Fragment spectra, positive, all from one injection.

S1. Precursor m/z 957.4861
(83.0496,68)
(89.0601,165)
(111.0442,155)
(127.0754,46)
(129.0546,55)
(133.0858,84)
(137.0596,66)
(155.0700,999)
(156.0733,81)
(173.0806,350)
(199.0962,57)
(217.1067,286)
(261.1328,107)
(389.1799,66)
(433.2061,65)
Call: Tentative composition C44H77O22+. Another ion of the same compound would help confirm this. Retention time: 5.0 min.
Peak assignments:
m/z 83.0496 C5H7O+
m/z 89.0601 C4H9O2+
m/z 111.0442 C6H7O2+
m/z 127.0754 C7H11O2+
m/z 129.0546 C6H9O3+
m/z 137.0596 C8H9O2+
m/z 173.0806 C8H13O4+
m/z 199.0962 C10H15O4+
m/z 217.1067 C10H17O5+
m/z 261.1328 C12H21O6+
m/z 389.1799 C18H29O9+
m/z 433.2061 C20H33O10+

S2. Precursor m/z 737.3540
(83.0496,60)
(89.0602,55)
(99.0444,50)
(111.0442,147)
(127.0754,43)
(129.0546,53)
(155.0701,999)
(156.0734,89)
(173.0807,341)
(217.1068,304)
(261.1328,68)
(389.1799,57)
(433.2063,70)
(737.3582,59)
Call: Tentative composition C34H57O17+. Another ion of the same compound would help confirm this. Retention time: 5.0 min.
Peak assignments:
m/z 83.0496 C5H7O+
m/z 89.0602 C4H9O2+
m/z 99.0444 C5H7O2+
m/z 111.0442 C6H7O2+
m/z 127.0754 C7H11O2+
m/z 129.0546 C6H9O3+
m/z 173.0807 C8H13O4+
m/z 217.1068 C10H17O5+
m/z 261.1328 C12H21O6+
m/z 389.1799 C18H29O9+
m/z 433.2063 C20H33O10+
m/z 737.3582 C34H57O17+ precursor

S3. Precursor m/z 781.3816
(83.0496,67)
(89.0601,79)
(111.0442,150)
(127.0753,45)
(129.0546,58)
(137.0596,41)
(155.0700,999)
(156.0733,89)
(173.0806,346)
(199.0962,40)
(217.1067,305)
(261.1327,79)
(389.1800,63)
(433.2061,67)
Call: Small ions: 89.0601 C4H9O2+, 83.0496 C5H7O+. No formula scored well. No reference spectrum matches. Retention time: 5.0 min.

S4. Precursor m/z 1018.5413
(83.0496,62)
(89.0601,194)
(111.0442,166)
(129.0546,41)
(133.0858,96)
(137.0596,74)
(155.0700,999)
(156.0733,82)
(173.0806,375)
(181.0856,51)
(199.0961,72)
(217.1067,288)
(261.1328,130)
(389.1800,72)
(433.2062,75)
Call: Tentative composition C46H84NO23+. Retention time: 5.0 min.
Peak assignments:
m/z 83.0496 C5H7O+
m/z 89.0601 C4H9O2+
m/z 111.0442 C6H7O2+
m/z 129.0546 C6H9O3+
m/z 137.0596 C8H9O2+
m/z 173.0806 C8H13O4+
m/z 181.0856 C10H13O3+
m/z 199.0961 C10H15O4+
m/z 217.1067 C10H17O5+
m/z 261.1328 C12H21O6+
m/z 389.1800 C18H29O9+
m/z 433.2062 C20H33O10+

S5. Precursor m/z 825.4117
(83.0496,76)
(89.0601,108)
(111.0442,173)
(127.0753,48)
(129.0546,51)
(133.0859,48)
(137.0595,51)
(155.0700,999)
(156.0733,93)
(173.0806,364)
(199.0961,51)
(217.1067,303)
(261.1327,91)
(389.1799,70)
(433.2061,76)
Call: Small ions: 89.0601 C4H9O2+, 83.0496 C5H7O+. No formula scored well. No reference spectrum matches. Retention time: 5.0 min.

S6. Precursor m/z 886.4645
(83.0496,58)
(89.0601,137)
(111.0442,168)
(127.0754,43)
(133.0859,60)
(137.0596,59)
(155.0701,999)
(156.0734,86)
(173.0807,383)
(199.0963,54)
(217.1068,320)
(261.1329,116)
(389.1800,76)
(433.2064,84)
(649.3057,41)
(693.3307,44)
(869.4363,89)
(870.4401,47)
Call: Tentative composition C40H72NO20+. Retention time: 5.0 min.
Peak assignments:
m/z 83.0496 C5H7O+
m/z 89.0601 C4H9O2+
m/z 111.0442 C6H7O2+
m/z 127.0754 C7H11O2+
m/z 137.0596 C8H9O2+
m/z 173.0807 C8H13O4+
m/z 199.0963 C10H15O4+
m/z 217.1068 C10H17O5+
m/z 261.1329 C12H21O6+
m/z 389.1800 C18H29O9+
m/z 433.2064 C20H33O10+
m/z 649.3057 C30H49O15+
m/z 693.3307 C32H53O16+
m/z 869.4363 C40H69O20+ (loss of NH3)
m/z 870.4401 C39H68NO20+ (loss of CH4)

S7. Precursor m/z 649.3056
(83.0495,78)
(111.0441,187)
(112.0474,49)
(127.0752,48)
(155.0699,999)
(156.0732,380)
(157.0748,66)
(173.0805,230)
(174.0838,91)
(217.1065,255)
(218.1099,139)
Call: Tentative composition C30H49O15+. Retention time: 4.9 min.
Candidates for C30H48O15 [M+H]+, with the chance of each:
O=C1CCCCC(=O)OCCOCCOC(=O)CCCCC(=O)OCCOCCOC(=O)CCCCC(=O)OCCOCCO1 (in silico) (0.22)
not listed (0.78)
Peak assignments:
m/z 83.0495 C5H7O+
m/z 111.0441 C6H7O2+
m/z 127.0752 C7H11O2+
m/z 173.0805 C8H13O4+
m/z 217.1065 C10H17O5+
m/z 218.1099 C17H14+•

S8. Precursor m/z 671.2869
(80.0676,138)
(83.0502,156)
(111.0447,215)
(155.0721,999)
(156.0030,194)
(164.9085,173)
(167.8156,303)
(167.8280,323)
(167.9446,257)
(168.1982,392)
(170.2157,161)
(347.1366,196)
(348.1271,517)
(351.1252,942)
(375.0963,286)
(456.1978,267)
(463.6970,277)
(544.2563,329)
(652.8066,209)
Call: Composition C30H48NaO15+; not identified further. Another ion of the same compound would help confirm this. Retention time: 4.9 min.

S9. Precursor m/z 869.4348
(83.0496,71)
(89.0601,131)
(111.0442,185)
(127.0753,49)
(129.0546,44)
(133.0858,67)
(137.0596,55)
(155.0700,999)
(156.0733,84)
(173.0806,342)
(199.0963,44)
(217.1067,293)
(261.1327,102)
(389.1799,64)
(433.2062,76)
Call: Tentative composition C40H69O20+. Another ion of the same compound would help confirm this. Retention time: 5.0 min.
Peak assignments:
m/z 83.0496 C5H7O+
m/z 89.0601 C4H9O2+
m/z 111.0442 C6H7O2+
m/z 127.0753 C7H11O2+
m/z 129.0546 C6H9O3+
m/z 137.0596 C8H9O2+
m/z 173.0806 C8H13O4+
m/z 199.0963 C10H15O4+
m/z 217.1067 C10H17O5+
m/z 261.1327 C12H21O6+
m/z 389.1799 C18H29O9+
m/z 433.2062 C20H33O10+

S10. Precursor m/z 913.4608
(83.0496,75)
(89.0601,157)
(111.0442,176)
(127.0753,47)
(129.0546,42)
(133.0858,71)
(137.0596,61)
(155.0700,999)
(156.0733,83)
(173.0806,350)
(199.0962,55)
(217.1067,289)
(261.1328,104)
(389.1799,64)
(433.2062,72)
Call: Small ions: 89.0601 C4H9O2+, 83.0496 C5H7O+. Possible markers: 89.0601 (polyethylene glycol unit). No formula scored well. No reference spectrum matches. Retention time: 5.0 min.

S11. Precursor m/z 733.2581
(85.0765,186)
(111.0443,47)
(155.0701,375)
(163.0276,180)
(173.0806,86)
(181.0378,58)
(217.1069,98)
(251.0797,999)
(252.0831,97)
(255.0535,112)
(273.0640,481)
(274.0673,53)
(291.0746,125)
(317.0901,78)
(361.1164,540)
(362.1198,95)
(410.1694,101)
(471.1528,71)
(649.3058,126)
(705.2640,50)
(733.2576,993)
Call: Small ions: 85.0765 C4H9N2+. Formula candidates: C38H41N2O13+ (96% of fragment height). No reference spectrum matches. Retention time: 4.9 min.

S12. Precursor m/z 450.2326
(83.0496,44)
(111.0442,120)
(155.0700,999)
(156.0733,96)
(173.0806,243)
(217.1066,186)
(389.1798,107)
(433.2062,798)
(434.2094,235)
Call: [M+NH4]+ of C20H32O10, probably 1,4,7,14,17,20-hexaoxacyclohexacosane-8,13,21,26-tetrone, O=C1CCCCC(=O)OCCOCCOC(=O)CCCCC(=O)OCCOCCO1. Class: Carboxylic acids and derivatives. Retention time: 5.0 min.
Candidates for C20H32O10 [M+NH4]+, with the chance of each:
1,4,7,14,17,20-hexaoxacyclohexacosane-8,13,21,26-tetrone, O=C1CCCCC(=O)OCCOCCOC(=O)CCCCC(=O)OCCOCCO1 (0.74)
not listed (0.26)
Peak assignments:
m/z 83.0496 C5H7O+
m/z 111.0442 C6H7O2+
m/z 173.0806 C8H13O4+
m/z 217.1066 C10H17O5+
m/z 389.1798 C18H29O9+ (loss of C2H7NO)
m/z 433.2062 C20H33O10+ (loss of NH3)

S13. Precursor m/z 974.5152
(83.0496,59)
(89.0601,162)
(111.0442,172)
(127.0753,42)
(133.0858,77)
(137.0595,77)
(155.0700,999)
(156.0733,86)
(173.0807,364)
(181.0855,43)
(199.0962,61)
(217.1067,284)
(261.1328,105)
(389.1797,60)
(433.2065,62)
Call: Tentative composition C44H80NO22+. Retention time: 5.0 min.
Peak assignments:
m/z 83.0496 C5H7O+
m/z 89.0601 C4H9O2+
m/z 111.0442 C6H7O2+
m/z 127.0753 C7H11O2+
m/z 137.0595 C8H9O2+
m/z 173.0807 C8H13O4+
m/z 181.0855 C10H13O3+
m/z 199.0962 C10H15O4+
m/z 217.1067 C10H17O5+
m/z 261.1328 C12H21O6+
m/z 389.1797 C18H29O9+
m/z 433.2065 C20H33O10+

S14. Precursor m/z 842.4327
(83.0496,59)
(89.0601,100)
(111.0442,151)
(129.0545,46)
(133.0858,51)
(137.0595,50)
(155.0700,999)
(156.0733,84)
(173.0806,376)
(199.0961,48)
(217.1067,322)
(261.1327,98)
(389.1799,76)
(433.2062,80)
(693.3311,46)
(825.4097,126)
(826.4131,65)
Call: Neutral losses: NH3 to 825.4097. Small ions: 89.0601 C4H9O2+, 83.0496 C5H7O+. No formula scored well. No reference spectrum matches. Retention time: 5.0 min.

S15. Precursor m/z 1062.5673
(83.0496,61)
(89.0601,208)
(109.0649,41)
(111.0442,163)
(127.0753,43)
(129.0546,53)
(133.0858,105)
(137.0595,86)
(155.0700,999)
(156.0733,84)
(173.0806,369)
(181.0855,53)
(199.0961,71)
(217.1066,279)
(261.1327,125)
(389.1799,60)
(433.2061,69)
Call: Small ions: 89.0601 C4H9O2+, 83.0496 C5H7O+. Possible markers: 89.0601 (polyethylene glycol unit). No formula scored well. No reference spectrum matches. Retention time: 5.0 min.

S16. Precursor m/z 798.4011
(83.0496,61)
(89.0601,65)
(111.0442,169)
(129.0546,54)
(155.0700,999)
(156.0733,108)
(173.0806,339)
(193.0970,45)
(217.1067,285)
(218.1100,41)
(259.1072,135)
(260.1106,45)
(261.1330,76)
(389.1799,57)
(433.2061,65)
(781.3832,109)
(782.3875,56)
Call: Small ions: 89.0601 C4H9O2+, 83.0496 C5H7O+. No formula scored well. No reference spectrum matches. Retention time: 4.9 min.

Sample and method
Organism: Homo sapiens
MS platform: Q Exactive
Preparation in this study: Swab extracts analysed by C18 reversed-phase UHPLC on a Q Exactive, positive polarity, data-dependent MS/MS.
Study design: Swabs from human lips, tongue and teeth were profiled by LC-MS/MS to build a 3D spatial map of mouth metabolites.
Material: mouth swab
Method: C18 RP-UHPLC, Q Exactive, positive mode
Data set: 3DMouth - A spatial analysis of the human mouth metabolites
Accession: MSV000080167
